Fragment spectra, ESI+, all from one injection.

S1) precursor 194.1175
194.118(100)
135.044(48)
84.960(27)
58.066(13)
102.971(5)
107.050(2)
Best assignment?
Precursor loses C3H9N to 135.044. Tentatively (4-carboxyphenyl)methyl-trimethylazanium, C[N+](C)(C)Cc1ccc(C(=O)O)cc1 (C11H16NO2, [M]+).
Structure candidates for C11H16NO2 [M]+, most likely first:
0.53 (4-carboxyphenyl)methyl-trimethylazanium, C[N+](C)(C)Cc1ccc(C(=O)O)cc1
0.05 (3-carboxyphenyl)methyl-trimethylazanium, C[N+](C)(C)Cc1cccc(C(=O)O)c1
0.42 none of these

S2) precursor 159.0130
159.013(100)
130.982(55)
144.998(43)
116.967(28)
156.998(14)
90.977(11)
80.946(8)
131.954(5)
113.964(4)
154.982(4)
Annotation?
Likely inorganic or metal-containing ion.

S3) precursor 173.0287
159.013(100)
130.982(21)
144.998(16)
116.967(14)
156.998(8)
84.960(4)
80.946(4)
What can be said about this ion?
Likely magnesium adduct ion: MgC4H6N4ONa+.

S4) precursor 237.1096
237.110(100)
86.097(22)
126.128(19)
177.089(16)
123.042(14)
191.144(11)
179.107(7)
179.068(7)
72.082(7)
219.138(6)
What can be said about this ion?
Precursor loses C2H4O2 to 177.089. By mass alone: 72.082 C4H10N+.

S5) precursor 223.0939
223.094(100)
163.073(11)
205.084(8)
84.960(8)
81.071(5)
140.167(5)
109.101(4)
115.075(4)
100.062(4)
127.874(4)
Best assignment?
Precursor loses H2O to 205.084, C2H4O2 to 163.073. Best ion formula, uncertain: C10H16NaO4+.
Structure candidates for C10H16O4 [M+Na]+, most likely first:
0.11 dimethyl (1R,2R)-cyclohexane-1,2-dicarboxylate, COC(=O)C1CCCCC1C(=O)OC
0.03 methyl 1-acetyloxycyclohexane-1-carboxylate, COC(=O)C1(OC(C)=O)CCCCC1
0.86 none of these

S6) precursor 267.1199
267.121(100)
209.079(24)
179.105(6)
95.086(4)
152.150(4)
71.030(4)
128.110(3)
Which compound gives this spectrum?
Best ion formula, uncertain: C12H20NaO5+.

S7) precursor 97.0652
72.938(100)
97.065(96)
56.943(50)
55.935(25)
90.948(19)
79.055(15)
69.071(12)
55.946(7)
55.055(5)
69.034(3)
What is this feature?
Precursor loses H2O to 79.055, CO to 69.071. By mass alone: 79.055 C6H7+.

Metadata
Mass spectrometer: Q Exactive
Preparation in this study: Commercial chemical standards in 96-well plate, positive-mode ESI, Q Exactive Orbitrap LC-MS/MS.
Run type: standard
Method: positive ESI, Q Exactive Orbitrap
Study: MSMS-Chooser - GNPS00005
